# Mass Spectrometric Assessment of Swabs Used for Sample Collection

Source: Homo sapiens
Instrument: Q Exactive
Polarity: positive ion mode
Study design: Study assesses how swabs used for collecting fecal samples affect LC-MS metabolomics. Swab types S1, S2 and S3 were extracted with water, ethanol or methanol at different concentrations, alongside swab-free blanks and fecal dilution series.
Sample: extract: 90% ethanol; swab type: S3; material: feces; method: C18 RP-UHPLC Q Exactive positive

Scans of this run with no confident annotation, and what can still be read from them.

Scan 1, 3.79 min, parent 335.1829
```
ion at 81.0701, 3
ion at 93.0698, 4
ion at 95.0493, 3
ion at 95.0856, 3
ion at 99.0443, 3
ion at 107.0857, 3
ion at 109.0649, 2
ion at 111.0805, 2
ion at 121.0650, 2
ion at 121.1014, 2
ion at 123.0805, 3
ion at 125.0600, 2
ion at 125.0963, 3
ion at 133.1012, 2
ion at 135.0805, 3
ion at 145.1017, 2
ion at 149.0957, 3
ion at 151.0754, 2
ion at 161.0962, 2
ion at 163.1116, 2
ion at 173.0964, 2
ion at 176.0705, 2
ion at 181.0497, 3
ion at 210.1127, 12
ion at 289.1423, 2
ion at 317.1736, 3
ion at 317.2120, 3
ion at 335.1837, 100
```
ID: C17H28NaO5+; most likely C17H28O5 as [M+Na]+. No structure assigned. Estimated probability 0.81.
Annotated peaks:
81.0701: C6H9+
93.0698: C7H9+
95.0493: C6H7O+
95.0856: C7H11+
99.0443: C5H7O2+
107.0857: C8H11+
109.0649: C7H9O+
111.0805: C7H11O+
121.0650: C8H9O+
123.0805: C8H11O+
125.0600: C7H9O2+
133.1012: C10H13+
135.0805: C9H11O+
145.1017: C11H13+
149.0957: C10H13O+
151.0754: C9H11O2+
161.0962: C11H13O+
163.1116: C11H15O+
173.0964: C12H13O+
181.0497: C9H9O4+
289.1423: C15H22NaO4+ loss of C2H6O
317.1736: C17H26NaO4+ loss of H2O
335.1837: precursor

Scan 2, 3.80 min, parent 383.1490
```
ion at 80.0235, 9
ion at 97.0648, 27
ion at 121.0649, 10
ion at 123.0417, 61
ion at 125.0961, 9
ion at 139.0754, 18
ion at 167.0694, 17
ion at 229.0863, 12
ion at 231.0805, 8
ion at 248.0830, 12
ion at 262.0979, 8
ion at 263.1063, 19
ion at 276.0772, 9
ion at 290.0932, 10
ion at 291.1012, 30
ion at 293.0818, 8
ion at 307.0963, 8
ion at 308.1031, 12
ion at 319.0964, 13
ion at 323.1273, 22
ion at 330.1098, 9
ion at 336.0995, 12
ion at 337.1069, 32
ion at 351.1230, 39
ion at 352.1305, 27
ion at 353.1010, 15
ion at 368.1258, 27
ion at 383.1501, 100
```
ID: Composition C22H23O6+; not identified further. Estimated probability 1.00.
Annotated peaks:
97.0648: C6H9O+
121.0649: C8H9O+
139.0754: C8H11O2+
229.0863: C14H13O3+
231.0805: C17H11O+
248.0830: C17H12O2+•
263.1063: C18H15O2+
290.0932: C19H14O3+•
291.1012: C19H15O3+ loss of C3H8O3
293.0818: C18H13O4+ loss of C4H10O2
307.0963: C19H15O4+ loss of C3H8O2
319.0964: C20H15O4+ loss of C2H8O2
323.1273: C20H19O4+ loss of C2H4O2
330.1098: C18H18O6+•
336.0995: C20H16O5+•
337.1069: C20H17O5+ loss of C2H6O
351.1230: C21H19O5+ loss of CH4O
352.1305: C21H20O5+•
353.1010: C20H17O6+ loss of C2H6
368.1258: C21H20O6+•
383.1501: precursor

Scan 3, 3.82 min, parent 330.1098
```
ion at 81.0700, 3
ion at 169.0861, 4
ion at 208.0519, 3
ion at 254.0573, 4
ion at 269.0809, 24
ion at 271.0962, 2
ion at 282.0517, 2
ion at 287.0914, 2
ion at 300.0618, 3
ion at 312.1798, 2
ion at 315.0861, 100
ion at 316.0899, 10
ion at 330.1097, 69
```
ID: Reads as metal adduct ion. Estimated probability 0.59.

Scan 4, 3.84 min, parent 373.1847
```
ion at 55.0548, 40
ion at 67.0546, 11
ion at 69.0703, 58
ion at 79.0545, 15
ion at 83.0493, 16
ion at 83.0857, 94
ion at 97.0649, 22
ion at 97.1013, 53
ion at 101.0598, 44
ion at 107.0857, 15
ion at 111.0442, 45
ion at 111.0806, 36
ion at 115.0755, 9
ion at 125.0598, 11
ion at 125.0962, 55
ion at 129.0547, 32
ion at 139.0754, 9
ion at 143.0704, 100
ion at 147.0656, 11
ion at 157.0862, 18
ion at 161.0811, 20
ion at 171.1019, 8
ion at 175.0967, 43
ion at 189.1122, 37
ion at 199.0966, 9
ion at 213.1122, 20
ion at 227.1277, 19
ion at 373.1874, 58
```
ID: Tentative composition C18H29O8+. This ion alone may not settle the call. Estimated probability 0.55.
Annotated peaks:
55.0548: C4H7+
67.0546: C5H7+
69.0703: C5H9+
79.0545: C6H7+
83.0493: C5H7O+
83.0857: C6H11+
97.0649: C6H9O+
97.1013: C7H13+
101.0598: C5H9O2+
107.0857: C8H11+
111.0442: C6H7O2+
111.0806: C7H11O+
115.0755: C6H11O2+
125.0598: C7H9O2+
129.0547: C6H9O3+
139.0754: C8H11O2+
143.0704: C7H11O3+
147.0656: C6H11O4+
157.0862: C8H13O3+
161.0811: C7H13O4+
171.1019: C9H15O3+
175.0967: C8H15O4+
189.1122: C9H17O4+
199.0966: C10H15O4+
213.1122: C11H17O4+
227.1277: C12H19O4+
373.1874: precursor

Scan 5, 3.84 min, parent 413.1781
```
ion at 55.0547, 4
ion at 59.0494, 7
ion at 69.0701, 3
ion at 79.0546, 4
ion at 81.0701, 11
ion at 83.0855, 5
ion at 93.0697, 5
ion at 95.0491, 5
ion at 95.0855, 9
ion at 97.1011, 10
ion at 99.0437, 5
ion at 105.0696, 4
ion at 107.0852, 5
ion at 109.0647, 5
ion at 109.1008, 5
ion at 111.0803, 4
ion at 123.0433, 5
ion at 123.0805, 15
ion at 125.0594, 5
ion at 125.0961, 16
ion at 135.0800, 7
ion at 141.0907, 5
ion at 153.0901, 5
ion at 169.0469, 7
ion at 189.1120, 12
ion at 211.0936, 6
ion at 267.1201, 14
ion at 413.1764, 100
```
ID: C18H30NaO9+; most likely C18H30O9 as [M+Na]+. No structure assigned. A better scan would help confirm this. Estimated probability 0.75.
Annotated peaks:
55.0547: C4H7+
59.0494: C3H7O+
69.0701: C5H9+
79.0546: C6H7+
81.0701: C6H9+
83.0855: C6H11+
93.0697: C7H9+
95.0491: C6H7O+
95.0855: C7H11+
97.1011: C7H13+
99.0437: C5H7O2+
105.0696: C8H9+
107.0852: C8H11+
109.0647: C7H9O+
109.1008: C8H13+
111.0803: C7H11O+
123.0433: C7H7O2+
123.0805: C8H11O+
125.0594: C7H9O2+
135.0800: C9H11O+
141.0907: C8H13O2+
169.0469: C6H10NaO4+
189.1120: C9H17O4+
211.0936: C9H16NaO4+
267.1201: C12H20NaO5+
413.1764: precursor

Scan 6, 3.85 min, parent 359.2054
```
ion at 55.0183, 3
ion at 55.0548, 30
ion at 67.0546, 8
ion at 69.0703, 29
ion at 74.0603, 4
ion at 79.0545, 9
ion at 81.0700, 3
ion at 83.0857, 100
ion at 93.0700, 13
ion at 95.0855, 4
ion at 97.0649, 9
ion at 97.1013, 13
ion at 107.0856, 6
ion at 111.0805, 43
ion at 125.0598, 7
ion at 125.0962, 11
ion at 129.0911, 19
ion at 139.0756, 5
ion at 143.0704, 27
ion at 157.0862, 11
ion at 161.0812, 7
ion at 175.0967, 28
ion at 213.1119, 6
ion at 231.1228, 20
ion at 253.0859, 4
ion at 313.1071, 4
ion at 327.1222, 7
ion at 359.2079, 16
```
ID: Tentative composition C18H31O7+. Estimated probability 0.57.
Ranked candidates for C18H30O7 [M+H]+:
9-[(8-carboxyoctanoyl)oxy]-9-oxononanoic acid, O=C(O)CCCCCCCC(=O)OC(=O)CCCCCCCC(=O)O, p=0.16
not listed, p=0.84
Annotated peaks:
55.0548: C4H7+
67.0546: C5H7+
69.0703: C5H9+
79.0545: C6H7+
83.0857: C6H11+
93.0700: C7H9+
97.0649: C6H9O+
97.1013: C7H13+
107.0856: C8H11+
111.0805: C7H11O+
125.0598: C7H9O2+
129.0911: C7H13O2+
139.0756: C8H11O2+
143.0704: C7H11O3+
157.0862: C8H13O3+
161.0812: C7H13O4+
175.0967: C8H15O4+
213.1119: C11H17O4+
231.1228: C11H19O5+
359.2079: precursor

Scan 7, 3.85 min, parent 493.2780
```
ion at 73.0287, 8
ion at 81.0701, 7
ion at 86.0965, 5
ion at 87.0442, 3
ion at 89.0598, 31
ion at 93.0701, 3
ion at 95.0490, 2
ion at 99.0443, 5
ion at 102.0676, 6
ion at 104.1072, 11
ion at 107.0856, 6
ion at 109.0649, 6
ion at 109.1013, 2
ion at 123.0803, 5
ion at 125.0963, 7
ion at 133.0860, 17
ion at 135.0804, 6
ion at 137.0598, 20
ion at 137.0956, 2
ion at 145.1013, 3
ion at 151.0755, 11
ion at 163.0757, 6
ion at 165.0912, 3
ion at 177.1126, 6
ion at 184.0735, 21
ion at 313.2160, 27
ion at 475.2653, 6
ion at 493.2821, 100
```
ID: Mass differences fit C6H12O6 to 313.2160. Fragments with one fitting formula: 145.1013 C11H13+, 135.0804 C9H11O+, 133.0860 C6H13O3+, 123.0803 C8H11O+, 109.1013 C8H13+, 109.0649 C7H9O+, 107.0856 C8H11+, 104.1072 C5H14NO+, 99.0443 C5H7O2+, 95.0490 C6H7O+, 93.0701 C7H9+, 89.0598 C4H9O2+, 87.0442 C4H7O2+, 86.0965 C5H12N+, 81.0701 C6H9+, 73.0287 C3H5O2+. Possible markers: 133.0860 (polyethylene glycol unit), 104.1072 (choline), 89.0598 (polyethylene glycol unit). No formula scored well. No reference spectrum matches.

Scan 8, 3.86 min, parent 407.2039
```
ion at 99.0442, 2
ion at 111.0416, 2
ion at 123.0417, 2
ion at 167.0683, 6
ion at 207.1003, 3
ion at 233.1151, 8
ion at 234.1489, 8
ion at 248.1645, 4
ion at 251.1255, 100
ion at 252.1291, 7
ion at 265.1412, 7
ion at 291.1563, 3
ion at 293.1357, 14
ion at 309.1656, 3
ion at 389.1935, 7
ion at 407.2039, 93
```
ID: C20H32NaO7+; most likely C20H32O7 as [M+Na]+. No structure assigned. A better scan would help confirm this. Estimated probability 0.84.
Annotated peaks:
167.0683: C7H12NaO3+
233.1151: C12H18NaO3+
251.1255: C12H20NaO4+
265.1412: C13H22NaO4+
293.1357: C14H22NaO5+
389.1935: C20H30NaO6+ loss of H2O
407.2039: precursor

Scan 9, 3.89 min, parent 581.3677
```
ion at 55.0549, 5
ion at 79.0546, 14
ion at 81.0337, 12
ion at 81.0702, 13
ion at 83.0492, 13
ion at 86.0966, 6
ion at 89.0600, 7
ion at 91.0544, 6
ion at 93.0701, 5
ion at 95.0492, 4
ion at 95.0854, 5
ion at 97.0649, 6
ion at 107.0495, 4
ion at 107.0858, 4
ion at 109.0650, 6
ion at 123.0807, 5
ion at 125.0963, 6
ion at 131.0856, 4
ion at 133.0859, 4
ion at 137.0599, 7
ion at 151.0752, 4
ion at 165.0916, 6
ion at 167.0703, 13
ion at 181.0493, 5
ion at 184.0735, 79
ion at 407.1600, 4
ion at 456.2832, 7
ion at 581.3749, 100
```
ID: Formula candidates: C32H53O9+ (score 0.86, explains 92%). Assuming C32H53O9+: peaks explained: 181.0493 C9H9O4+, 167.0703 C9H11O3+, 165.0916 C10H13O2+, 151.0752 C9H11O2+, 137.0599 C8H9O2+, 131.0856 C10H11+, 123.0807 C8H11O+, 109.0650 C7H9O+, 107.0858 C8H11+, 107.0495 C7H7O+, 97.0649 C6H9O+, 95.0854 C7H11+, 95.0492 C6H7O+, 93.0701 C7H9+, 91.0544 C7H7+, 83.0492 C5H7O+, 81.0702 C6H9+, 81.0337 C5H5O+, 79.0546 C6H7+, 55.0549 C4H7+. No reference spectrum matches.

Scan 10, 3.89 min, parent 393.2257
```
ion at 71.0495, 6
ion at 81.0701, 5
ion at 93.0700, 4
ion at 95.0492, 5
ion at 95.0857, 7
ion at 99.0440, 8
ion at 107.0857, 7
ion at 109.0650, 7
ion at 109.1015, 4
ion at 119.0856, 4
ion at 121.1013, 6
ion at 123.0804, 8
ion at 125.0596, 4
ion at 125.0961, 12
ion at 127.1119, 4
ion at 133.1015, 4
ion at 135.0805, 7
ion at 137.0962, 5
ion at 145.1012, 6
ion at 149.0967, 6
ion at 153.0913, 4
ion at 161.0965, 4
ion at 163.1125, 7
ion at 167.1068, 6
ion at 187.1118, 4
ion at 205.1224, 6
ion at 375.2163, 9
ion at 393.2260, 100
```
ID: C20H34NaO6+; most likely C20H34O6 as [M+Na]+. No structure assigned. Estimated probability 0.76.
Annotated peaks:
71.0495: C4H7O+
81.0701: C6H9+
93.0700: C7H9+
95.0492: C6H7O+
95.0857: C7H11+
99.0440: C5H7O2+
107.0857: C8H11+
109.0650: C7H9O+
109.1015: C8H13+
119.0856: C9H11+
123.0804: C8H11O+
125.0596: C7H9O2+
127.1119: C8H15O+
133.1015: C10H13+
135.0805: C9H11O+
137.0962: C9H13O+
145.1012: C11H13+
149.0967: C10H13O+
153.0913: C9H13O2+
161.0965: C11H13O+
163.1125: C11H15O+
167.1068: C10H15O2+
187.1118: C13H15O+
205.1224: C13H17O2+
393.2260: precursor

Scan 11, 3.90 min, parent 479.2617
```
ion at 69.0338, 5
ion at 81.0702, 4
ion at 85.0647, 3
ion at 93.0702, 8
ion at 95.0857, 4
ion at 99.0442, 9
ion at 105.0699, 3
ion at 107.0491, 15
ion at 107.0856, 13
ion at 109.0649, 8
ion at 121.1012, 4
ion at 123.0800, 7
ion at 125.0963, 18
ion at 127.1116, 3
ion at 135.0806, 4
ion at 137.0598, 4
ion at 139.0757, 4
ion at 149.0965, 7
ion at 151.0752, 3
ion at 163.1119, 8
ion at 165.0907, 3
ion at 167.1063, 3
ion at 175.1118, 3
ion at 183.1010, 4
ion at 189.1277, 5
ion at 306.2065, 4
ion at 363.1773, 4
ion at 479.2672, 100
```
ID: Fragments with one fitting formula: 163.1119 C11H15O+, 149.0965 C10H13O+, 139.0757 C8H11O2+, 135.0806 C9H11O+, 127.1116 C8H15O+, 109.0649 C7H9O+, 107.0856 C8H11+, 107.0491 C7H7O+, 105.0699 C8H9+, 99.0442 C5H7O2+, 95.0857 C7H11+, 93.0702 C7H9+, 85.0647 C5H9O+, 81.0702 C6H9+, 69.0338 C4H5O+. Formula candidates: C24H40NaO8+ (score 0.19, explains 92%). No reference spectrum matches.

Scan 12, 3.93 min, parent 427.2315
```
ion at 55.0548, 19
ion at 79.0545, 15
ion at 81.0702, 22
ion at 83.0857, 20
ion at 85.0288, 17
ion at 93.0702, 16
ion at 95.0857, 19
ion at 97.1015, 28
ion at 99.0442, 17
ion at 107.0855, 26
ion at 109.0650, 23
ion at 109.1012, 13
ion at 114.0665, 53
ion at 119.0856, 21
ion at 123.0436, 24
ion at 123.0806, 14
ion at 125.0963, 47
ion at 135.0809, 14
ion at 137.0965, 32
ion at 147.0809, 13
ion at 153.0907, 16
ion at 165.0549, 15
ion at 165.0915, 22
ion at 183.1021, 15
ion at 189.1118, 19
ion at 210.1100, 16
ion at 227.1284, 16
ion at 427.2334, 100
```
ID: Fragments with one fitting formula: 165.0915 C10H13O2+, 137.0965 C9H13O+, 135.0809 C9H11O+, 123.0806 C8H11O+, 119.0856 C9H11+, 114.0665 C4H8N3O+, 109.1012 C8H13+, 109.0650 C7H9O+, 107.0855 C8H11+, 99.0442 C5H7O2+, 97.1015 C7H13+, 95.0857 C7H11+, 93.0702 C7H9+, 85.0288 C4H5O2+, 83.0857 C6H11+, 81.0702 C6H9+, 79.0545 C6H7+, 55.0548 C4H7+. No formula scored well. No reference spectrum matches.

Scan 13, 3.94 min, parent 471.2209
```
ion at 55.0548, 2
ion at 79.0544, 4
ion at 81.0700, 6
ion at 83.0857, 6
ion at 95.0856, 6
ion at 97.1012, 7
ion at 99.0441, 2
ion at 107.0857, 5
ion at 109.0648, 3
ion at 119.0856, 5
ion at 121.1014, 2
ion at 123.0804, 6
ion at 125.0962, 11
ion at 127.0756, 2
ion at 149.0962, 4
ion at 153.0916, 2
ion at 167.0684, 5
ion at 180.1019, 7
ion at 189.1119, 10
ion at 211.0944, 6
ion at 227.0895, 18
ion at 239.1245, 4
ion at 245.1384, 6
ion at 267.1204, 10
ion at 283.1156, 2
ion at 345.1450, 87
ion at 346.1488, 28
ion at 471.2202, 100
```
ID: Fragments with one fitting formula: 123.0804 C8H11O+, 119.0856 C9H11+, 107.0857 C8H11+, 97.1012 C7H13+, 95.0856 C7H11+, 83.0857 C6H11+, 81.0700 C6H9+, 79.0544 C6H7+. No formula scored well. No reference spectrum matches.

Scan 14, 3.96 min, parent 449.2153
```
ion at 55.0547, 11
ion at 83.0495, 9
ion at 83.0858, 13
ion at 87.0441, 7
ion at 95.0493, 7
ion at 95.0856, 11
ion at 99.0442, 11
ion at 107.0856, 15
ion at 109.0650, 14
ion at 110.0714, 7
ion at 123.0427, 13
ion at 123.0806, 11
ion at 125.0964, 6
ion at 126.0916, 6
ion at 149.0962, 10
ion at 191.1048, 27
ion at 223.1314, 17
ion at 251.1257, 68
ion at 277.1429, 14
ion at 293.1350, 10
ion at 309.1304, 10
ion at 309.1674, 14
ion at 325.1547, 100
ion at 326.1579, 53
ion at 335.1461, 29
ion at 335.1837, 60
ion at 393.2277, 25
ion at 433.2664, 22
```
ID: Fragments with one fitting formula: 149.0962 C10H13O+, 126.0916 C7H12NO+, 123.0806 C8H11O+, 110.0714 C5H8N3+, 109.0650 C7H9O+, 107.0856 C8H11+, 99.0442 C5H7O2+, 95.0856 C7H11+, 95.0493 C6H7O+, 87.0441 C4H7O2+, 83.0858 C6H11+, 83.0495 C5H7O+, 55.0547 C4H7+. No formula scored well. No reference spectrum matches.

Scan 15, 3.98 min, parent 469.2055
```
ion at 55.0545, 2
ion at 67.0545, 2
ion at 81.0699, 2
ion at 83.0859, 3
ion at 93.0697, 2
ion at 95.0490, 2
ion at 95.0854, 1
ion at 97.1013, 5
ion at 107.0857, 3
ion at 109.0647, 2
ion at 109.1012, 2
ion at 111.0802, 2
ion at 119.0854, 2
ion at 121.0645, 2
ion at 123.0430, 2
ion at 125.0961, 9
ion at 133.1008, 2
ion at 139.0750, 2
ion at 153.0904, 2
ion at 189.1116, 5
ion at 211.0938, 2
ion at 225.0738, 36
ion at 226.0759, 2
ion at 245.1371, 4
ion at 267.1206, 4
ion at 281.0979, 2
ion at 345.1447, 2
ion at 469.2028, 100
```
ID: C21H34NaO10+; most likely C21H34O10 as [M+Na]+. No structure assigned. Estimated probability 0.76.
Annotated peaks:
55.0545: C4H7+
67.0545: C5H7+
81.0699: C6H9+
83.0859: C6H11+
93.0697: C7H9+
95.0490: C6H7O+
97.1013: C7H13+
107.0857: C8H11+
109.0647: C7H9O+
109.1012: C8H13+
111.0802: C7H11O+
119.0854: C9H11+
121.0645: C8H9O+
133.1008: C10H13+
139.0750: C8H11O2+
153.0904: C9H13O2+
189.1116: C9H17O4+
211.0938: C9H16NaO4+
225.0738: C9H14NaO5+
245.1371: C10H22NaO5+
267.1206: C12H20NaO5+
469.2028: precursor

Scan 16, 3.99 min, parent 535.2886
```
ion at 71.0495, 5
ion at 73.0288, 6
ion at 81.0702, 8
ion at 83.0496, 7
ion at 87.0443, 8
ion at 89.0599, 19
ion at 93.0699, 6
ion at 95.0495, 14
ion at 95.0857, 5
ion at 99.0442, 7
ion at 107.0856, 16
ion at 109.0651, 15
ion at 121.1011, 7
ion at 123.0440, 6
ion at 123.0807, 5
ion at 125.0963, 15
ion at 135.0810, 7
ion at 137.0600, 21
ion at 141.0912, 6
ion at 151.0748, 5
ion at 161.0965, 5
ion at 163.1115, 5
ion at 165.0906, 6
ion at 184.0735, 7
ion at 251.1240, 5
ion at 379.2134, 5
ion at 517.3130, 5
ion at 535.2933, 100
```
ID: Fragments with one fitting formula: 141.0912 C8H13O2+, 135.0810 C9H11O+, 123.0807 C8H11O+, 123.0440 C7H7O2+, 109.0651 C7H9O+, 107.0856 C8H11+, 99.0442 C5H7O2+, 95.0857 C7H11+, 95.0495 C6H7O+, 93.0699 C7H9+, 89.0599 C4H9O2+, 87.0443 C4H7O2+, 83.0496 C5H7O+, 81.0702 C6H9+, 73.0288 C3H5O2+, 71.0495 C4H7O+. Possible markers: 89.0599 (polyethylene glycol unit). Formula candidates: C29H43O9+ (score 0.45, explains 100%). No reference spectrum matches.

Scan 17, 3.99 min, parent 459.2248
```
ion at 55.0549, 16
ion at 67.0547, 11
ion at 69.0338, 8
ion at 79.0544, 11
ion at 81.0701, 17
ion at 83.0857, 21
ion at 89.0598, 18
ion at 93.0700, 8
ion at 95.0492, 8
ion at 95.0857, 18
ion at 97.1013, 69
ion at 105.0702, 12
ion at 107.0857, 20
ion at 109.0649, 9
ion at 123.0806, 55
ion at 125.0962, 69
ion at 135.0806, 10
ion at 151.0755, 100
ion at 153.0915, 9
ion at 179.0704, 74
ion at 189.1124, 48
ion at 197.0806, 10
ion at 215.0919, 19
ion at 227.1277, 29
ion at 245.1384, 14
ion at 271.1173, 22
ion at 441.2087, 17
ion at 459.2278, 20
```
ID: C22H35O10+; most likely C22H34O10 as [M+H]+. No structure assigned. Estimated probability 0.83.
Annotated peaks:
55.0549: C4H7+
67.0547: C5H7+
69.0338: C4H5O+
79.0544: C6H7+
81.0701: C6H9+
83.0857: C6H11+
89.0598: C4H9O2+
93.0700: C7H9+
95.0492: C6H7O+
95.0857: C7H11+
97.1013: C7H13+
105.0702: C8H9+
107.0857: C8H11+
109.0649: C7H9O+
123.0806: C8H11O+
135.0806: C9H11O+
151.0755: C9H11O2+
153.0915: C9H13O2+
179.0704: C10H11O3+
189.1124: C9H17O4+
197.0806: C10H13O4+
215.0919: C10H15O5+
227.1277: C12H19O4+
245.1384: C12H21O5+
271.1173: C13H19O6+
459.2278: precursor

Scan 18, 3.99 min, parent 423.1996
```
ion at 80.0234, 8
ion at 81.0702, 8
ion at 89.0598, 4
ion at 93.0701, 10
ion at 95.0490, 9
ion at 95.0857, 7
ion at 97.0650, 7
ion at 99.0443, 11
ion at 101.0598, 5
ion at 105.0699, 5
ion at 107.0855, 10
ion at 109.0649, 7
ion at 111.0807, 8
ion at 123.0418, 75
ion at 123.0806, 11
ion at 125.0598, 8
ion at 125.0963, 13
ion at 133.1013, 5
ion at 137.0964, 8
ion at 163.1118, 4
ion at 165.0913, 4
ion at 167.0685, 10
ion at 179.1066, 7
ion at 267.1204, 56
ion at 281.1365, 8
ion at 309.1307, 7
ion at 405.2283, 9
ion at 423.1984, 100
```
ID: Tentative composition C20H32NaO8+. This ion alone may not settle the call. Estimated probability 0.85.
Annotated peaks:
81.0702: C6H9+
89.0598: C4H9O2+
93.0701: C7H9+
95.0490: C6H7O+
95.0857: C7H11+
97.0650: C6H9O+
99.0443: C5H7O2+
101.0598: C5H9O2+
105.0699: C8H9+
107.0855: C8H11+
109.0649: C7H9O+
111.0807: C7H11O+
123.0418: C5H8NaO2+
123.0806: C8H11O+
125.0598: C7H9O2+
133.1013: C10H13+
137.0964: C9H13O+
163.1118: C11H15O+
165.0913: C10H13O2+
167.0685: C7H12NaO3+
179.1066: C11H15O2+
267.1204: C12H20NaO5+
281.1365: C13H22NaO5+
309.1307: C14H22NaO6+
423.1984: precursor

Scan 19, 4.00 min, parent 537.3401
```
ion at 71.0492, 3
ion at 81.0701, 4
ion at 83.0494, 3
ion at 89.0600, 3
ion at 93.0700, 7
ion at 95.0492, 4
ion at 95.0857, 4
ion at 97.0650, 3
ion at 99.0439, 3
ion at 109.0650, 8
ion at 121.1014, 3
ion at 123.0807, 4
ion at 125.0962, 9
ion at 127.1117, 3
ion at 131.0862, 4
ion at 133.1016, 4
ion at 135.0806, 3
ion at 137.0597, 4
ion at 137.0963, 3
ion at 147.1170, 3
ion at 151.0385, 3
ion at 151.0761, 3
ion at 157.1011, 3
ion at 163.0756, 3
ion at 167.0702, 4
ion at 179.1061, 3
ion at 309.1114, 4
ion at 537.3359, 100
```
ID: Fragments with one fitting formula: 157.1011 C12H13+, 151.0761 C9H11O2+, 147.1170 C11H15+, 137.0963 C9H13O+, 135.0806 C9H11O+, 133.1016 C10H13+, 131.0862 C10H11+, 127.1117 C8H15O+, 123.0807 C8H11O+, 109.0650 C7H9O+, 99.0439 C5H7O2+, 97.0650 C6H9O+, 95.0857 C7H11+, 95.0492 C6H7O+, 93.0700 C7H9+, 89.0600 C4H9O2+, 83.0494 C5H7O+, 81.0701 C6H9+, 71.0492 C4H7O+. Possible markers: 89.0600 (polyethylene glycol unit). No formula scored well. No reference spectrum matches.
